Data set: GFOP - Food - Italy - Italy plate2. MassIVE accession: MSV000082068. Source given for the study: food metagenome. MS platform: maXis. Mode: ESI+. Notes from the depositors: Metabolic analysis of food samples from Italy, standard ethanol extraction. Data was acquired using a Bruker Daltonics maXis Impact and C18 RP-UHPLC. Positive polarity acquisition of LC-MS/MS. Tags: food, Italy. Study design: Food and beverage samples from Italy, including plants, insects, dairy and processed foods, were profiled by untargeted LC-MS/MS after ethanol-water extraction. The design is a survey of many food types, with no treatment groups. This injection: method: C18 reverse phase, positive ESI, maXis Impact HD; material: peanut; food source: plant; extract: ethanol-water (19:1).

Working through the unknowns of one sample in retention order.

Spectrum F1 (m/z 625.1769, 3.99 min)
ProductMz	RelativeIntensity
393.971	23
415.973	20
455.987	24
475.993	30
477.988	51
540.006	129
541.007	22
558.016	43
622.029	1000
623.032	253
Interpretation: The ion is C28H33O16+. Some main peaks are unassigned, so the spectrum may be mixed.

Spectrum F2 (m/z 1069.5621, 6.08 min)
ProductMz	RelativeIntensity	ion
127.038	129	C6H7O3+
129.053	124
141.017	80	C6H5O4+
145.049	363	C6H9O4+
189.163	75	C14H21+
191.178	71	C14H23+
217.196	119
405.351	202	C30H45+
406.352	80
423.361	1000	C30H47O+
424.364	314
441.374	78
567.400	156
581.382	70
Interpretation: Likely Soyasaponin bg, CC1=C(O)C(=O)CC(OC2CC(C)(C)CC3C4=CCC5C6(C)CCC(OC7OC(C(=O)O)C(O)C(O)C7OC7OC(CO)C(O)C(O)C7OC7OC(C)C(O)C(O)C7O)C(C)(CO)C6CCC5(C)C4(C)CCC23C)O1 or a close isomer (C54H84O21, [M+H]+). Estimated probability 0.71.
Possible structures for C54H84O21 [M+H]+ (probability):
- 71% Soyasaponin bg, CC1=C(O)C(=O)CC(OC2CC(C)(C)CC3C4=CCC5C6(C)CCC(OC7OC(C(=O)O)C(O)C(O)C7OC7OC(CO)C(O)C(O)C7OC7OC(C)C(O)C(O)C7O)C(C)(CO)C6CCC5(C)C4(C)CCC23C)O1
- 29% none of these

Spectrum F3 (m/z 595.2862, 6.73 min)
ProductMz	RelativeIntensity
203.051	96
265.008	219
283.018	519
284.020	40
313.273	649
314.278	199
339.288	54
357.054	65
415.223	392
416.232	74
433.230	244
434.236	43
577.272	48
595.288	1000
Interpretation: Formula candidates: C29H43N2O11+ (94% of fragment height). Losses from the precursor: C6H10O5 to 433.230, C6H12O6 to 415.223.

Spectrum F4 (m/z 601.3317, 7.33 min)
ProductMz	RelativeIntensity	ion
98.983	32
155.009	130	C3H8O5P+
173.020	22
261.033	29
267.269	37
335.069	42
339.277	27
341.305	1000	C21H41O3+
342.309	351
343.307	48
411.309	21
421.272	36
Interpretation: Probably LPI 18:0, C27H53O12P, as [M+H]+. Estimated probability 0.78.

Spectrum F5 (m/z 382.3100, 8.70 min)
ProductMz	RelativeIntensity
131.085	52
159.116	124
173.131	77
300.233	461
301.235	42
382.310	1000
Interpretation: Ion formula probably C26H40NO+. A better scan would help confirm this.

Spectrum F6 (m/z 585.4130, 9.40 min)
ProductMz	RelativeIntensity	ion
365.245	51	C25H33O2+
504.358	75	C34H48O3+•
558.017	55
585.413	1000	C36H57O6+ (precursor)
Interpretation: Ion formula probably C36H57O6+. Estimated probability 0.51.
Possible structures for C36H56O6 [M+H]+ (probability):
- 11% Bevirimat, C=C(C)C1CCC2(C(=O)O)CCC3(C)C(CCC4C5(C)CCC(OC(=O)CC(C)(C)C(=O)O)C(C)(C)C5CCC43C)C12
- 89% none of these

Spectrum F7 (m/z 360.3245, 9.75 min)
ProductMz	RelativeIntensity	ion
83.086	583	C6H11+
95.083	358
97.100	672	C7H13+
100.075	437	C5H10NO+
109.099	312
111.079	425	C7H11O+
114.090	627	C6H12NO+
128.104	339
135.116	539	C10H15+
142.121	350	C8H16NO+
149.132	469	C11H17+
247.241	408	C18H31+
265.253	356	C18H33O+ (loss of C4H10NNa)
282.279	1000	C18H36NO+ (loss of C4H7Na)
Interpretation: A weak lead: FA 22:1 amide, C22H43NO, [M+Na]+. Another ion of the same compound would help confirm this. Estimated probability 0.90.

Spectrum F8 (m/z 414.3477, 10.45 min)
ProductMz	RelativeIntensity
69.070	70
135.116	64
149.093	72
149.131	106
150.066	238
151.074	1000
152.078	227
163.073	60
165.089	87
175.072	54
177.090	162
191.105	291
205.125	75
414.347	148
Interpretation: Formula candidates: C26H44N3O+ (68% of fragment height). If right, neutral C26H43N3O, [M+H]+. Under C26H44N3O+: fragments: 150.066 C7H8N3O+, 149.131 C11H17+, 135.116 C10H15+, 69.070 C5H9+.

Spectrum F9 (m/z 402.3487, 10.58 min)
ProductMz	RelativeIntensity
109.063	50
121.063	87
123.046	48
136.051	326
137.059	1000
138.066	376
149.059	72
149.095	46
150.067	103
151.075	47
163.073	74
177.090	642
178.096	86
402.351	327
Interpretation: Formula candidates: C25H44N3O+ (69% of fragment height); C23H49NO2P+ (75% of fragment height).

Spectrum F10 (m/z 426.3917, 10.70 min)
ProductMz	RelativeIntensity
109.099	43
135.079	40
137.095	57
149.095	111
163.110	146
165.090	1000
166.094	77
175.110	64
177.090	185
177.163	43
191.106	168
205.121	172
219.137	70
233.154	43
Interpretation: Formula candidates: C26H52NO3+ (79% of fragment height).

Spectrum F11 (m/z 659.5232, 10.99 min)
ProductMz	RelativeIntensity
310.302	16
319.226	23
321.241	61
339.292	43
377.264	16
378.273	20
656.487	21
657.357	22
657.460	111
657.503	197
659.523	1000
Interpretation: The ion is C39H72NaO6+.

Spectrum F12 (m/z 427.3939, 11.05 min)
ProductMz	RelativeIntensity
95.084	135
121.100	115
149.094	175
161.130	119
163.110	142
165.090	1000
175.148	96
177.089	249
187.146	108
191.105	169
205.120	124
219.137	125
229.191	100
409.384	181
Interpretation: Ion C30H51O+, likely [M+H]+ of C30H50O; structure open. Some main peaks are unassigned, so the spectrum may be mixed.

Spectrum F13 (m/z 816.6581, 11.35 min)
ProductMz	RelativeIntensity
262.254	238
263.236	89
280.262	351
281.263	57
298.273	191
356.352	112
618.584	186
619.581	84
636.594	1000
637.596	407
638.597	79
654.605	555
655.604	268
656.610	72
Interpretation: The ion is C46H90NO10+.

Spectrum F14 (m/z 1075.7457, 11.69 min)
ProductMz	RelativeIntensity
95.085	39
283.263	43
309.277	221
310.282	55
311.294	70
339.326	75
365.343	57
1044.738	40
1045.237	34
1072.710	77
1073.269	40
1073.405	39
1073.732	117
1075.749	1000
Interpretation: Small ions: 95.085 C7H11+.

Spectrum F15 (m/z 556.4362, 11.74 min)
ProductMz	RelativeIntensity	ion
114.051	67
128.069	1000	C6H10NO2+
129.074	60
165.090	810	C10H13O2+
166.093	106
429.376	54
553.640	106
Interpretation: Ion formula probably C35H58NO4+. Estimated probability 0.83.
